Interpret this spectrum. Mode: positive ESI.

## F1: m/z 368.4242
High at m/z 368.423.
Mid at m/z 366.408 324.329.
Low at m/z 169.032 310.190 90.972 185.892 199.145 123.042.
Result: Best ion formula, uncertain: C25H54N+. Observed at 8.9 min.

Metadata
Organism: Homo sapiens
Acquired on: maXis
Sample: material: hand skin swab; method: reverse phase C18, ESI positive, maXis Impact HD; treatment: immunosuppressant therapy after organ transplant; clinical group: transplant recipients, chronic illness; side: Right; time: lab visit; extract: methanol 100%
Data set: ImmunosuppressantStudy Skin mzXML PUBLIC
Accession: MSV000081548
